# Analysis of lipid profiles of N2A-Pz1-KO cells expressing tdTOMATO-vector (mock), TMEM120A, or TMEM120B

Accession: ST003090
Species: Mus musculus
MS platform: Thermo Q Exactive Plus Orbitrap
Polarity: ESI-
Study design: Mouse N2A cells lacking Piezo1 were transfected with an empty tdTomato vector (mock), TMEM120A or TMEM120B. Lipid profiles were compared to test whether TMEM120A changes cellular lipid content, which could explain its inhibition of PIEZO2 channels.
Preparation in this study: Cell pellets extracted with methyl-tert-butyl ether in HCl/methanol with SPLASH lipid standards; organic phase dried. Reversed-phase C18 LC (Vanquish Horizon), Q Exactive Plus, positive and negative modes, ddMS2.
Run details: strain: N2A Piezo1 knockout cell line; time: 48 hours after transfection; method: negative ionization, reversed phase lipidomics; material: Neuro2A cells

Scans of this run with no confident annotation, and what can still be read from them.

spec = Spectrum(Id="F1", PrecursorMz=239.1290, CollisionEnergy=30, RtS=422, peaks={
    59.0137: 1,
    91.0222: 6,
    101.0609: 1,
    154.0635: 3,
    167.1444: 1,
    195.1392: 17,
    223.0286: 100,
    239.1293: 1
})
Ion C13H19O4-, likely [M-H]- of C13H20O4; structure open. Some main peaks are unassigned, so the spectrum may be mixed. The spectrum may be mixed.

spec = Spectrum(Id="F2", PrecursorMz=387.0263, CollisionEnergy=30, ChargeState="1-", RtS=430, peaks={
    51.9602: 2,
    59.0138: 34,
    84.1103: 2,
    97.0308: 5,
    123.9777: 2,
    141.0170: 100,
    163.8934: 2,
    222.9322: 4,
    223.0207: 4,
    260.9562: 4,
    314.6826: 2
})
Probably not a sample metabolite as such: salt cluster ion, C10H15O10Na4-.

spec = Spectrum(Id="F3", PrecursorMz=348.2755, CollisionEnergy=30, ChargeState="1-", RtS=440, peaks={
    59.0137: (100, "C2H3O2-"),
    68.0963: 2,
    83.0587: 2,
    97.0319: 4
})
Best ion formula, uncertain: C18H38NO5-.
Structure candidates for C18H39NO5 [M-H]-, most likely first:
  6-(dodecylamino)hexane-1,2,3,4,5-pentol, CCCCCCCCCCCCNCC(O)C(O)C(O)C(O)CO, p=23%
  something else, p=77%

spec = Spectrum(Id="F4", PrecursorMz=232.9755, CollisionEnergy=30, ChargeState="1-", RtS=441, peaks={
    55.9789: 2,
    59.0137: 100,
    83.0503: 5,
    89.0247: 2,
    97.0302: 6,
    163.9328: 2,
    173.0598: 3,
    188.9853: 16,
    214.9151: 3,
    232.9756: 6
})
Formula candidates: C7H5O7S-, score 0.21. Precursor loses CO2 to 188.9853. By mass alone: 97.0302 C5H5O2-, 59.0137 C2H3O2-.

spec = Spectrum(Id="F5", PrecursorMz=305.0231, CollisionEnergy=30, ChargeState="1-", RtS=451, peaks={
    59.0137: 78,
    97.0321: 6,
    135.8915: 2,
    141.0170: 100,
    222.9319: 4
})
Probably not a sample metabolite as such: salt cluster ion, C8H12O8Na3-.

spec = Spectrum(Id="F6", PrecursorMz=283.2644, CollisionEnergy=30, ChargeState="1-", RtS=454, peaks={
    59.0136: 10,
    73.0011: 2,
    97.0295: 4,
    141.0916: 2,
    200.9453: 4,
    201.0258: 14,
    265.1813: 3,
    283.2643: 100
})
Ion C18H35O2-, likely [M-H]- of C18H36O2; structure open.

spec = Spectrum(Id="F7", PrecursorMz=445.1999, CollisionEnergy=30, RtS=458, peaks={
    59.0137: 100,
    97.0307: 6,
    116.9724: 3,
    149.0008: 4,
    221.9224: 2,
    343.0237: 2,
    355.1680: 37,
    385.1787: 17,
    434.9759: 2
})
Formula candidates: C21H34O8P-, score 0.88. The first would be C21H35O8P as [M-H]-. If C21H34O8P-: fragments: 385.1787 C19H30O6P-, 355.1680 C18H28O5P-, 97.0307 C5H5O2-, 59.0137 C2H3O2-. Precursor loses C2H4O2 to 385.1787.

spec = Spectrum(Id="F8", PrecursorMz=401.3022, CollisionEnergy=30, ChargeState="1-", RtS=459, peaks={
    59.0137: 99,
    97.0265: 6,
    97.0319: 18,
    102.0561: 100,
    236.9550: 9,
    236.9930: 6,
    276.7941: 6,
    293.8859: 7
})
Formula candidates: C21H41N2O5-, score 0.26. By mass alone: 102.0561 C4H8NO2-, 59.0137 C2H3O2-.

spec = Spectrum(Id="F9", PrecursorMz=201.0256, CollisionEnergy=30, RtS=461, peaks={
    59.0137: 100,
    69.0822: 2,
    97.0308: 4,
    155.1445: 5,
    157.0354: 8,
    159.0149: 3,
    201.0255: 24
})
Formula candidates: C5H13O4S2-, score 0.16.

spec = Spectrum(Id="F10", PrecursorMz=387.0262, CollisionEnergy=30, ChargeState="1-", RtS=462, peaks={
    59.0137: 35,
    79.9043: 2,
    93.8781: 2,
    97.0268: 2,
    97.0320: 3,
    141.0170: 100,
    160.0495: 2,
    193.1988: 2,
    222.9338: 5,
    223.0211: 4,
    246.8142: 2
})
Probably not a sample metabolite as such: salt cluster ion, C10H15O10Na4-.

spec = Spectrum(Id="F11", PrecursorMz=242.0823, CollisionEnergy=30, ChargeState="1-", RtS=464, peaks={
    97.0312: 2,
    181.1601: 1,
    195.0231: 1,
    198.1585: 2,
    225.1496: 3,
    227.0590: (15, "C13H9NO3-•"),
    242.0825: (100, "precursor")
})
Ion C14H12NO3-, likely [M-H]- of C14H13NO3; structure open.

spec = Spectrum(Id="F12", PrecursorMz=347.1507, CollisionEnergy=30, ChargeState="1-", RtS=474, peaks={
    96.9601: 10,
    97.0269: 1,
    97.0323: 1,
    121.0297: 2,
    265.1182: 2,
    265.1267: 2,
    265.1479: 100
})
Best ion formula, uncertain: C17H22F3O4-. Another ion of the same compound would help confirm this. Some main peaks are unassigned, so the spectrum may be mixed.

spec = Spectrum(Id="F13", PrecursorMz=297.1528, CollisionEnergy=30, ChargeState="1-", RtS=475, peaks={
    97.0311: 1,
    183.0120: (4, "C8H7O3S-"),
    184.0201: (1, "C8H8O3S-•"),
    297.1530: (100, "precursor")
})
Best ion formula, uncertain: C16H25O3S-.
Structure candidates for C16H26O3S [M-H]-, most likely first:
  4-decan-3-ylbenzenesulfonic acid, CCCCCCCC(CC)c1ccc(S(=O)(=O)O)cc1, p=11%
  something else, p=89%

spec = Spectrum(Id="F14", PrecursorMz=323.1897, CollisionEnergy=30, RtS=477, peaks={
    96.9600: (12, "HO4S-"),
    97.0305: (5, "C5H5O2-"),
    129.0973: 2,
    132.9526: 2,
    135.0108: 2,
    250.7448: 2,
    265.1485: (15, "C12H25O4S- (C3H6O lost)"),
    305.2147: 3,
    323.1917: (100, "precursor")
})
Best ion formula, uncertain: C15H31O5S-. Class: Organic sulfuric acids and derivatives.
Structure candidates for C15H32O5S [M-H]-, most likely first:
  dodecyl 1-hydroxypropyl sulfate, CCCCCCCCCCCCOS(=O)(=O)OC(O)CC, p=42%
  something else, p=58%

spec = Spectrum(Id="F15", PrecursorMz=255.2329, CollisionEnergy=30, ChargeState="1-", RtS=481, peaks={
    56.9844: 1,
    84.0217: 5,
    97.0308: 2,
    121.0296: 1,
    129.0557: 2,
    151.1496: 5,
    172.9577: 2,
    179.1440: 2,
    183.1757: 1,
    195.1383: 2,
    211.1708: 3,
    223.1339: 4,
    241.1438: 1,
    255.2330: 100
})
Ion C16H31O2-, likely [M-H]- of C16H32O2; structure open.

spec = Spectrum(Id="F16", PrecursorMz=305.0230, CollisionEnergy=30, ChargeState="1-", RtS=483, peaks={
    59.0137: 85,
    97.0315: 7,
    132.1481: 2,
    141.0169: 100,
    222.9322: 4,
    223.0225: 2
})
Probably not a sample metabolite as such: salt cluster ion, C8H12O8Na3-.

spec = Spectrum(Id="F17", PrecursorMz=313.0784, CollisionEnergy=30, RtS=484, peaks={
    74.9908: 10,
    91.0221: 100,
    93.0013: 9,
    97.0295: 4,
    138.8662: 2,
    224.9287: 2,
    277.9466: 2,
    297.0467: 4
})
Formula candidates: C11H21O6S2-, score 0.74. The first would be C11H22O6S2 as [M-H]-. If C11H21O6S2-: assigned ions: 297.0467 C10H17O6S2-, 97.0295 C5H5O2-, 93.0013 C2H5O2S-, 91.0221 C3H7OS-, 74.9908 C2H3OS-.

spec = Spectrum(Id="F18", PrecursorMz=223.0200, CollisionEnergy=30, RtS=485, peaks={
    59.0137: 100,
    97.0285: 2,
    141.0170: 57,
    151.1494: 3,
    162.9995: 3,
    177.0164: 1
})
Probably not a sample metabolite as such: salt cluster ion, C6H9O6Na2-.

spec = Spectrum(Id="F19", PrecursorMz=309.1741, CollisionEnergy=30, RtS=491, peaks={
    96.9601: (17, "HO4S-"),
    97.0296: (2, "C5H5O2-"),
    134.8784: 1,
    172.8860: 1,
    177.0089: 1,
    309.1745: (100, "precursor")
})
Likely C12-ae1s (tentative), CCCCCCCCCCCCOCCOS(=O)(=O)O or a close isomer (C14H30O5S, [M-H]-). Class: Organic sulfuric acids and derivatives. This scan alone may not settle the call.
Structure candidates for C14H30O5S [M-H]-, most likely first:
  C12-ae1s (tentative), CCCCCCCCCCCCOCCOS(=O)(=O)O, p=76%
  something else, p=24%

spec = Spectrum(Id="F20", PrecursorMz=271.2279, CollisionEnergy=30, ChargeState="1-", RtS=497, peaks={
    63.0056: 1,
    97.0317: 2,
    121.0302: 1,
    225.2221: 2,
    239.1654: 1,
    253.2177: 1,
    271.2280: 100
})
Best ion formula, uncertain: C16H31O3-.

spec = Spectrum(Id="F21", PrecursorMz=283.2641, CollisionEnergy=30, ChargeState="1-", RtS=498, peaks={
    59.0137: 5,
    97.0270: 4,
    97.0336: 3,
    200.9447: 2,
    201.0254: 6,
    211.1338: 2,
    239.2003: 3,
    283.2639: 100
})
The ion is C18H35O2-.

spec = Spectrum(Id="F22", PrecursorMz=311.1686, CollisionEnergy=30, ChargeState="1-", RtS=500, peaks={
    183.0120: (3, "C8H7O3S-"),
    184.0198: (1, "C8H8O3S-•"),
    311.1687: (100, "precursor")
})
[M-H]- of C17H28O3S; a weak lead is 4-undecan-3-ylbenzenesulfonic acid, CCCCCCCCC(CC)c1ccc(S(=O)(=O)O)cc1 or something close to it. Class: Benzene and substituted derivatives.
Structure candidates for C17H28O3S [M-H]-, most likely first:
  4-undecan-2-ylbenzenesulfonic acid, CCCCCCCCCC(C)c1ccc(S(=O)(=O)O)cc1, p=14%
  4-undecan-3-ylbenzenesulfonic acid, CCCCCCCCC(CC)c1ccc(S(=O)(=O)O)cc1, p=5%
  C11-LAS, CCCCCCC(CCCC)c1ccc(S(=O)(=O)O)cc1, p=4%
  something else, p=77%

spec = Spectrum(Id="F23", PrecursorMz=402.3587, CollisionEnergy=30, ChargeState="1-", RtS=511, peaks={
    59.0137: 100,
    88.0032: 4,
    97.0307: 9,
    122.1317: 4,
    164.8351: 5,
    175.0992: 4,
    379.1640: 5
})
Formula candidates: C23H48NO4-, score 0.87. The first would be C23H49NO4 as [M-H]-. If C23H48NO4-: assigned ions: 97.0307 C5H5O2-, 88.0032 C2H2NO3-, 59.0137 C2H3O2-.

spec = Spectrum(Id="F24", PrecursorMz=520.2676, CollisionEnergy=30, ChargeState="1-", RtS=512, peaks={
    58.9740: 3,
    66.0302: 3,
    78.9591: (23, "O3P-"),
    97.0276: 6,
    107.9718: 3,
    142.1811: 3,
    149.0204: 2,
    152.9958: (100, "C3H6O5P-"),
    171.0068: 3,
    178.9991: 3,
    433.2363: (32, "C21H38O7P- (C3H5NO2 lost)"),
    455.4212: 3,
    514.4625: 3
})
A weak lead: LPS 18:2, C24H44NO9P, [M-H]-.

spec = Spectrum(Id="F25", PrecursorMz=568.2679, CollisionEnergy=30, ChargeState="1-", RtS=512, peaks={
    78.9590: (16, "O3P-"),
    96.9695: 2,
    97.0320: 3,
    152.9959: (100, "C3H6O5P-"),
    169.0235: 1,
    171.0068: 4,
    191.1828: 1,
    243.0266: 1,
    337.1267: 1,
    440.9338: 1,
    481.2361: (14, "C25H38O7P- (C3H5NO2 lost)")
})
A weak lead: LPS 22:6, C28H44NO9P, [M-H]-.

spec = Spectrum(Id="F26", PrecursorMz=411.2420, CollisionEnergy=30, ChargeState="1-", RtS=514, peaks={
    96.9601: (14, "HO4S-"),
    97.0287: (5, "C5H5O2-"),
    159.1963: 2,
    164.9853: (2, "C4H5O5S-"),
    305.9364: 3,
    326.1880: 6,
    411.2426: (100, "precursor")
})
[M-H]- of C19H40O7S; a weak lead is 2-[2-(2-tridecoxyethoxy)ethoxy]ethyl hydrogen sulfate, CCCCCCCCCCCCCOCCOCCOCCOS(=O)(=O)O or something close to it.
Structure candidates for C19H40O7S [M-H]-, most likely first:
  2-[2-(2-tridecoxyethoxy)ethoxy]ethyl hydrogen sulfate, CCCCCCCCCCCCCOCCOCCOCCOS(=O)(=O)O, p=59%
  something else, p=41%

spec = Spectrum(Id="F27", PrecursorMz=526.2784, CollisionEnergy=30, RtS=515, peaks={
    59.0137: (12, "C2H3O2-"),
    78.9590: 2,
    125.0971: 1,
    152.9960: 1,
    168.0434: 1,
    171.1035: 2,
    187.0980: 2,
    224.0694: (7, "C7H15NO5P-"),
    227.2018: (100, "C14H27O2-"),
    242.0799: 2,
    452.2784: (36, "C21H43NO7P- (C2H2O3 lost)")
})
Likely the lipid PC 14:0 (C22H44NO8P, [M+HCOO]-). The spectrum may be mixed.

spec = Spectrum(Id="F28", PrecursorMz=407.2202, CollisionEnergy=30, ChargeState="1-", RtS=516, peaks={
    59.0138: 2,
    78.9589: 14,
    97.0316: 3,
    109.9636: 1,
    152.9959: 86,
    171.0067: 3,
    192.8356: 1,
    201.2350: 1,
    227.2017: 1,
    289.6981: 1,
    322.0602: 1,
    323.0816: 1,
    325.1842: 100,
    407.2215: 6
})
Best ion formula, uncertain: C19H36O7P-. Some main peaks are unassigned, so the spectrum may be mixed.

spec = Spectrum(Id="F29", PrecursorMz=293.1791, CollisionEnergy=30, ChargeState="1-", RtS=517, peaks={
    96.9601: (29, "HO4S-"),
    97.0277: 1,
    97.0344: 1,
    221.1546: 1,
    236.1046: 1,
    293.1794: (100, "precursor")
})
Ion C14H29O4S-, likely [M-H]- of C14H30O4S; structure open. Class: Organic sulfuric acids and derivatives.
Structure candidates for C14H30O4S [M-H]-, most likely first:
  Myristyl sulfate, CCCCCCCCCCCCCCOS(=O)(=O)O, p=30%
  sodium-tetradecyl-sulfate, CCCCC(CC)CCC(CC(C)C)OS(=O)(=O)O, p=11%
  something else, p=59%
